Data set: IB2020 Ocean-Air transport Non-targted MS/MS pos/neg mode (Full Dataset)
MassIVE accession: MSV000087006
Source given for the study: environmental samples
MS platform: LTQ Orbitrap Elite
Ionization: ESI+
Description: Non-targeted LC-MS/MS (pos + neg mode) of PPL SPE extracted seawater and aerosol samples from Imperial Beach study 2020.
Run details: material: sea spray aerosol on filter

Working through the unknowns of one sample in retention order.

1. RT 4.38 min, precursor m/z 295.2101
strong (>30%): 59.049 [C3H7O+] 103.075 [C5H11O2+]
medium (5-30%): 59.046 101.059 [C5H9O2+] 117.090 [C6H13O2+] 161.117 [C8H17O3+] 277.103
weak (<5%): 99.079 101.095 135.079 151.074 235.094 249.110 277.138
C14H31O6+; most likely C14H30O6 as [M+H]+. No structure assigned.

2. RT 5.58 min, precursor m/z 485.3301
strong (>30%): 59.049 [C3H7O+] 83.049 [C5H7O+] 87.044 [C4H7O2+] 89.059 [C4H9O2+] 101.059 [C5H9O2+] 127.075 [C7H11O2+] 129.090 [C7H13O2+] 141.090 [C8H13O2+]
medium (5-30%): 71.049 [C4H7O+] 81.069 [C6H9+] 103.075 [C5H11O2+] 133.085 [C6H13O3+] 147.101 [C7H15O3+] 159.101 [C8H15O3+]
C23H49O10+; most likely C23H48O10 as [M+H]+. No structure assigned. Likely class: Organooxygen compounds.

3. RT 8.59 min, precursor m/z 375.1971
strong (>30%): 375.196 [precursor]
medium (5-30%): 358.194
weak (<5%): 95.085 [C7H11+] 105.069 [C8H9+] 109.101 [C8H13+] 121.101 [C9H13+] 123.116 [C9H15+] 147.116 [C11H15+] 211.078 319.135 [C12H24NaO8+ loss of C4H8] 329.249 357.111 357.232 357.280
Ion formula probably C16H32NaO8+. The call may need more than this one scan.

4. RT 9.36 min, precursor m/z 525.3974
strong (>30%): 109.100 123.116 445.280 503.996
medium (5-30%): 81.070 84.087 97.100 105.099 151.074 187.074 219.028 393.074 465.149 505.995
Ion formula probably C27H57O9+. This scan alone may not settle the call.

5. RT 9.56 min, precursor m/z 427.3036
strong (>30%): 89.059 121.064 [C8H9O+] 133.085 165.090 [C10H13O2+] 233.189 [C16H25O+] 277.215 [C18H29O2+] 315.179 [C16H27O6+] 427.305 [precursor]
medium (5-30%): 57.070 [C4H9+] 147.080 [C10H11O+] 177.111 209.116 [C12H17O3+] 409.266 409.308
Tentatively CC(C)(C)CC(C)(C)c1ccc(OCCOCCOCCOCCOCCO)cc1 (C24H42O6, [M+H]+). Likely class: Benzene and substituted derivatives.
Ranked candidates for C24H42O6 [M+H]+: CC(C)(C)CC(C)(C)c1ccc(OCCOCCOCCOCCOCCO)cc1 (0.69); something else (0.31)

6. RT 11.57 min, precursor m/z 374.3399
strong (>30%): 374.340 [precursor]
medium (5-30%): 108.080 [C7H10N+]
weak (<5%): 109.084
C25H44NO+; most likely C25H43NO as [M+H]+. No structure assigned.
Ranked candidates for C25H43NO [M+H]+: N-(4-methylphenyl)octadecanamide, CCCCCCCCCCCCCCCCCC(=O)Nc1ccc(C)cc1 (0.16); something else (0.84)

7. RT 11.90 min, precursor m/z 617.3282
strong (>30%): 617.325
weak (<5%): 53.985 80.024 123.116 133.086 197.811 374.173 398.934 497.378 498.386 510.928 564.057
Fragments with one fitting formula: 133.086 C6H13O3+, 123.116 C9H15+. Commonly read as 133.086 (polyethylene glycol unit), though other structures fit.

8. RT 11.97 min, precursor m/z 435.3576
strong (>30%): 98.984 [H4O4P+]
medium (5-30%): 71.086 [C5H11+] 81.070 [C6H9+] 89.059 95.085 [C7H11+] 109.101 [C8H13+] 116.994 123.116 [C9H15+] 137.132 [C10H17+] 151.148 [C11H19+] 164.091 164.867 280.022 322.806
[M+H]+ of C24H51O4P; a weak lead is Tris(2-ethylhexyl)phosphate, CCCCC(CC)COP(=O)(OCC(CC)CCCC)OCC(CC)CCCC or something close to it. Likely class: Organic phosphoric acids and derivatives.
Ranked candidates for C24H51O4P [M+H]+: Tris(2-ethylhexyl)phosphate, CCCCC(CC)COP(=O)(OCC(CC)CCCC)OCC(CC)CCCC (0.39); something else (0.61)

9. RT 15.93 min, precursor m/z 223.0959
strong (>30%): 177.090 [C11H13O2+ loss of CH2O2] 195.080 205.084 [C12H13O3+ loss of H2O] 205.121 223.096 [precursor]
medium (5-30%): 149.059 [C9H9O2+ loss of C3H6O2] 163.038 [C9H7O3+ loss of C3H8O] 163.075 [C10H11O2+ loss of C2H4O2] 163.112 177.054 [C10H9O3+ loss of C2H6O] 177.127 195.064 [C10H11O4+ loss of C2H4] 195.117 203.049
Ion formula probably C12H15O4+.
